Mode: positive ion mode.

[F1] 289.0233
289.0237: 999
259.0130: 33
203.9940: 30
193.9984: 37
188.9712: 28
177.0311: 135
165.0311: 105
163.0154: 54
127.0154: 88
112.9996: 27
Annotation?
Likely COP1(=O)OCC2(CO1)COP(=O)(OC)OC2 (C7H14O8P2, [M+H]+). RT 140 s.
Assigned peaks: 289.0237 C7H15O8P2+ precursor; 259.0130 C6H13O7P2+; 188.9712 C2H7O6P2+; 177.0311 C6H10O4P+; 165.0311 C5H10O4P+; 163.0154 C5H8O4P+; 127.0154 C2H8O4P+; 112.9996 CH6O4P+
Possible structures for C7H14O8P2 [M+H]+ (probability): COP1(=O)OCC2(CO1)COP(=O)(OC)OC2, p=0.78; none of these, p=0.22

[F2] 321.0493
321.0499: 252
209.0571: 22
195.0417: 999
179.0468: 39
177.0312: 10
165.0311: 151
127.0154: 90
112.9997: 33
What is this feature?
Tentative formulas, best first: C8H19O9P2+ 0.80; C14H15ClNaO5+ 0.16. Top candidate: [M+H]+ of C8H18O9P2. Under C8H19O9P2+: fragment formulas: 195.0417 C6H12O5P+, 165.0311 C5H10O4P+, 127.0154 C2H8O4P+. RT 146 s.

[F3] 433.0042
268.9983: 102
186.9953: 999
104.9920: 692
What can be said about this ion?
Reads as salt cluster ion (C10H15O10Na6+). RT 149 s.

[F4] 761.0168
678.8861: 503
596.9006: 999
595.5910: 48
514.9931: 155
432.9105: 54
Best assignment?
Reads as salt cluster ion (C18H27O18Na10+). A better scan would help confirm this. RT 152 s.

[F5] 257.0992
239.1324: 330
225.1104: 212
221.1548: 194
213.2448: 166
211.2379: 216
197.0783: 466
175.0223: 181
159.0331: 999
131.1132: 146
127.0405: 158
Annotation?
Mass differences fit C2H4O2 to 197.0783. RT 157 s.

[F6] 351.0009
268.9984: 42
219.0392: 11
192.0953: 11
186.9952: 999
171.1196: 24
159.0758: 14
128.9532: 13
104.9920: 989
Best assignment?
Reads as salt cluster ion (C8H12O8Na5+). RT 159 s.

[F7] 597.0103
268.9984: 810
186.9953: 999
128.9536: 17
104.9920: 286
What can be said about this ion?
Reads as salt cluster ion (C14H21O14Na8+). RT 160 s.

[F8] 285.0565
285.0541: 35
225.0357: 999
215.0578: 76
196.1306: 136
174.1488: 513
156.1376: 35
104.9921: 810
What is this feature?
Mass differences fit C2H4O2 to 225.0357. RT 161 s.

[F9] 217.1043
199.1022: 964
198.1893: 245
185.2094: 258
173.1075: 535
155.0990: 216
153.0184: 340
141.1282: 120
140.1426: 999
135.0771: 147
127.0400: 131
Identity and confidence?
No confident match or formula. RT 162 s.

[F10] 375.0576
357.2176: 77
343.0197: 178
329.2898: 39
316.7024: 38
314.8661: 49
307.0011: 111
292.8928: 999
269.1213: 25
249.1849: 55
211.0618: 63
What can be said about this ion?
Ion formula probably C9H22NaO10P2+. This ion alone may not settle the call. Some main peaks are unassigned, so the spectrum may be mixed. RT 164 s.

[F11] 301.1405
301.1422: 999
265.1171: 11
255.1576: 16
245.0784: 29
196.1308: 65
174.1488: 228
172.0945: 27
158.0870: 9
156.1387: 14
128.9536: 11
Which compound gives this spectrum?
The ion is C16H22NaO4+. A better scan would help confirm this. RT 164 s.

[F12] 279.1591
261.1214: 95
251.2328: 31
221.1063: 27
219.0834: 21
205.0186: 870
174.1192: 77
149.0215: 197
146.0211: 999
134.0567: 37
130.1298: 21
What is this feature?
The ion is C16H23O4+. A better scan would help confirm this. Some main peaks are unassigned, so the spectrum may be mixed. RT 170 s.

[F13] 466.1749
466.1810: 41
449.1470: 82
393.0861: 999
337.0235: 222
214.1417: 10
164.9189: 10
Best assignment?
Unknown. RT 173 s.

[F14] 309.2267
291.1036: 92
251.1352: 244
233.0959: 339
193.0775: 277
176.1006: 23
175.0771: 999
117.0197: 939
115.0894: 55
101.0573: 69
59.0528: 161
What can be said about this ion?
The ion is C15H33O6+. A better scan would help confirm this. Some main peaks are unassigned, so the spectrum may be mixed. RT 176 s.

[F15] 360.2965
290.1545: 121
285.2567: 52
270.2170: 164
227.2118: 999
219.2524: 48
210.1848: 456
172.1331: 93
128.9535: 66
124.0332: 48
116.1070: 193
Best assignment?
Low-mass fragments fit 116.1070 C6H14NO+. RT 177 s.

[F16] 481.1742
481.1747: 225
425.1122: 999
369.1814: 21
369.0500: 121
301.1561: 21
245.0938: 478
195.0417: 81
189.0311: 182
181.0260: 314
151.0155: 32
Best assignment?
Mass differences fit C4H8 to 425.1122. Tentative formulas, best first: C20H35O9P2+ 0.46; C25H31NaO6P+ 0.19. RT 183 s.

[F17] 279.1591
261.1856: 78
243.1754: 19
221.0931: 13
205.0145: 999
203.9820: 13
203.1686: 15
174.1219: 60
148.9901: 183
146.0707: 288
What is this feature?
The ion is C16H23O4+. A better scan would help confirm this. Some main peaks are unassigned, so the spectrum may be mixed. RT 192 s.

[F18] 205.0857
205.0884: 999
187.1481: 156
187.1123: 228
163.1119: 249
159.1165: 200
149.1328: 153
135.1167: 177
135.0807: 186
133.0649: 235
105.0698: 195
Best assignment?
The ion is C12H13O3+. A better scan would help confirm this. RT 196 s.

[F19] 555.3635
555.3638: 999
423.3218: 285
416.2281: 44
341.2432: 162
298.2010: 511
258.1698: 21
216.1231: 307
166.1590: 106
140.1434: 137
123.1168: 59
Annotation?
C29H51N2O8+; most likely C29H50N2O8 as [M+H]+. No structure assigned. A better scan would help confirm this. RT 200 s.
Assigned peaks: 555.3638 C29H51N2O8+ precursor; 423.3218 C24H43N2O4+; 416.2281 C20H34NO8+; 341.2432 C18H33N2O4+; 298.2010 C16H28NO4+; 258.1698 C13H24NO4+; 216.1231 C10H18NO4+; 166.1590 C11H20N+; 140.1434 C9H18N+; 123.1168 C9H15+

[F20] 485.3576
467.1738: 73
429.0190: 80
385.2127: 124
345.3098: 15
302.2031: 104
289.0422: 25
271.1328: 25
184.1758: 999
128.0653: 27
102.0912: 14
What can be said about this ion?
Ion formula probably C26H49N2O6+. A better scan would help confirm this. Some main peaks are unassigned, so the spectrum may be mixed. RT 209 s.

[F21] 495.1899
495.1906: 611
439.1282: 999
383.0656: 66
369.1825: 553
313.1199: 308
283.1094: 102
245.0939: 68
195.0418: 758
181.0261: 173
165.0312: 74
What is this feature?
Mass differences fit C4H8 to 439.1282. Tentative formulas, best first: C21H37O9P2+ 0.84. Top candidate: [M+H]+ of C21H36O9P2. Under C21H37O9P2+: assigned ions: 439.1282 C17H29O9P2+, 383.0656 C13H21O9P2+, 369.1825 C19H30O5P+, 313.1199 C15H22O5P+, 283.1094 C14H20O4P+, 245.0939 C11H18O4P+, 195.0418 C6H12O5P+, 181.0261 C5H10O5P+, 165.0312 C5H10O4P+. RT 212 s.

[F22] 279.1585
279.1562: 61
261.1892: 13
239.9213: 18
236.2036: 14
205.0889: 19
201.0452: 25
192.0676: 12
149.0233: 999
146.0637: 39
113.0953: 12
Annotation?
C16H23O4+; most likely C16H22O4 as [M+H]+. No structure assigned. Likely class: Benzene and substituted derivatives. RT 214 s.
Assigned peaks: 279.1562 C16H23O4+ precursor; 149.0233 C8H5O3+
Possible structures for C16H22O4 [M+H]+ (probability): Dibutyl phthalate, CCCCOC(=O)c1ccccc1C(=O)OCCCC, p=0.30; Diisobutyl phthalate, CC(C)COC(=O)c1ccccc1C(=O)OCC(C)C, p=0.08; MEHP, CCCCC(CC)COC(=O)c1ccccc1C(=O)O, p=0.05; Octyl hydrogen phthalate, CCCCCCCCOC(=O)c1ccccc1C(=O)O, p=0.05; none of these, p=0.52

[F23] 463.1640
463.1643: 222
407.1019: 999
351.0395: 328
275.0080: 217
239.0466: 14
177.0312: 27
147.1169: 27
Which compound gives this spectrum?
Mass differences fit C4H8 to 407.1019. Tentative formulas, best first: C20H33O8P2+ 0.28. RT 219 s.

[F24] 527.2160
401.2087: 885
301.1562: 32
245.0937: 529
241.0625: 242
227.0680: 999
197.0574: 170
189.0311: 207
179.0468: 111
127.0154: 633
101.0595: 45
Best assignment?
C22H41O10P2+; most likely C22H40O10P2 as [M+H]+. No structure assigned. RT 231 s.
Assigned peaks: 401.2087 C20H34O6P+; 245.0937 C11H18O4P+; 241.0625 C11H14O4P+; 227.0680 C7H16O6P+; 197.0574 C6H14O5P+; 189.0311 C7H10O4P+; 179.0468 C6H12O4P+; 127.0154 C2H8O4P+; 101.0595 C5H9O2+
Possible structures for C22H40O10P2 [M+H]+ (probability): COP(=O)(OC)OCC(CO)(CO)COP(=O)(OC)Oc1ccc(C(C)(C)C)cc1C(C)(C)C (in silico), p=0.14; none of these, p=0.86

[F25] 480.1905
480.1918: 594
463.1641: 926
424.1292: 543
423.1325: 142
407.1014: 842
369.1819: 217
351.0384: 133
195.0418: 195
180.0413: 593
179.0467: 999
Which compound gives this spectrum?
Mass differences fit NH3 to 463.1641, C4H8 to 424.1292. RT 234 s.

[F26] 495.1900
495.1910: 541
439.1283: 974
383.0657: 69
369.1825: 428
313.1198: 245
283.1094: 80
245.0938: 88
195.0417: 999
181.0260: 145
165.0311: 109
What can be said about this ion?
Mass differences fit C4H8 to 439.1283. Tentative formulas, best first: C21H37O9P2+ 0.87. Top candidate: [M+H]+ of C21H36O9P2. Under C21H37O9P2+: fragments: 439.1283 C17H29O9P2+, 383.0657 C13H21O9P2+, 369.1825 C19H30O5P+, 313.1198 C15H22O5P+, 283.1094 C14H20O4P+, 245.0938 C11H18O4P+, 195.0417 C6H12O5P+, 181.0260 C5H10O5P+, 165.0311 C5H10O4P+. RT 240 s.

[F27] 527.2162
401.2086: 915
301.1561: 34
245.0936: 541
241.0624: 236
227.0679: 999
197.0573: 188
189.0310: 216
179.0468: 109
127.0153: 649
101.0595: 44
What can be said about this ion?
C22H41O10P2+; most likely C22H40O10P2 as [M+H]+. No structure assigned. RT 260 s.
Assigned peaks: 401.2086 C20H34O6P+; 245.0936 C11H18O4P+; 241.0624 C11H14O4P+; 227.0679 C7H16O6P+; 197.0573 C6H14O5P+; 189.0310 C7H10O4P+; 179.0468 C6H12O4P+; 127.0153 C2H8O4P+; 101.0595 C5H9O2+
Possible structures for C22H40O10P2 [M+H]+ (probability): COP(=O)(OC)OCC(CO)(CO)COP(=O)(OC)Oc1ccc(C(C)(C)C)cc1C(C)(C)C (in silico), p=0.14; none of these, p=0.86

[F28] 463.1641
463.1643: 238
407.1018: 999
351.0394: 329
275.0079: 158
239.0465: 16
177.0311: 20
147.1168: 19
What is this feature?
Mass differences fit C4H8 to 407.1018. Tentative formulas, best first: C20H33O8P2+ 0.19. RT 260 s.

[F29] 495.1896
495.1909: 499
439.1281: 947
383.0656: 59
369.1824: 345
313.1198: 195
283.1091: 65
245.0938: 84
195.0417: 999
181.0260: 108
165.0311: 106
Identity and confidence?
Mass differences fit C4H8 to 439.1281. Tentative formulas, best first: C21H37O9P2+ 0.87. Top candidate: [M+H]+ of C21H36O9P2. Under C21H37O9P2+: peaks explained: 439.1281 C17H29O9P2+, 383.0656 C13H21O9P2+, 369.1824 C19H30O5P+, 313.1198 C15H22O5P+, 283.1091 C14H20O4P+, 245.0938 C11H18O4P+, 195.0417 C6H12O5P+, 181.0260 C5H10O5P+, 165.0311 C5H10O4P+. RT 270 s.

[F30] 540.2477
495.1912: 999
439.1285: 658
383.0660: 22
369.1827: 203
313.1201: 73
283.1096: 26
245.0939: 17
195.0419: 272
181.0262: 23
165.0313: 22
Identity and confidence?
Mass differences fit C2H7N to 495.1912. Tentative formulas, best first: C25H44KNO7P+ 0.44. RT 275 s.

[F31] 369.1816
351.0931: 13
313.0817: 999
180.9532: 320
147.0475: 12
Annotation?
Ion formula probably C21H25N2O4+. A better scan would help confirm this. Some main peaks are unassigned, so the spectrum may be mixed. RT 276 s.

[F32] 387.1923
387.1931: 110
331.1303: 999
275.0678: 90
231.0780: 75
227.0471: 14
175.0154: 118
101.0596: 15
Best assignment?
Mass differences fit C4H8 to 331.1303. Tentative formulas, best first: C19H32O6P+ 0.59; C24H28NaO3+ 0.09. Under C19H32O6P+: assigned ions: 331.1303 C15H24O6P+, 275.0678 C11H16O6P+, 231.0780 C10H16O4P+, 175.0154 C6H8O4P+. RT 276 s.

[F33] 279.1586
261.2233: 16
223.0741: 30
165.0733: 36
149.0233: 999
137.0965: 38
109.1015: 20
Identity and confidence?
[M+H]+ of C16H22O4; a weak lead is Dibutyl phthalate, CCCCOC(=O)c1ccccc1C(=O)OCCCC or something close to it. Likely class: Benzene and substituted derivatives. RT 285 s.
Assigned peaks: 149.0233 C8H5O3+
Possible structures for C16H22O4 [M+H]+ (probability): Dibutyl phthalate, CCCCOC(=O)c1ccccc1C(=O)OCCCC, p=0.51; Diisobutyl phthalate, CC(C)COC(=O)c1ccccc1C(=O)OCC(C)C, p=0.07; MEHP, CCCCC(CC)COC(=O)c1ccccc1C(=O)O, p=0.05; none of these, p=0.37

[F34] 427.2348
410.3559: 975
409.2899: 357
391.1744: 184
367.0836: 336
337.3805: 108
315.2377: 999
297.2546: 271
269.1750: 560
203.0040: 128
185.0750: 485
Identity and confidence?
No annotation. RT 292 s.

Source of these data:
Sample origin: Homo sapiens
Acquired on: LTQ Velos ETD
This injection: clinical group: reference population (no known metabolic disease); method: lipidomics LC-MS/MS positive mode; material: cerebrospinal fluid
Study: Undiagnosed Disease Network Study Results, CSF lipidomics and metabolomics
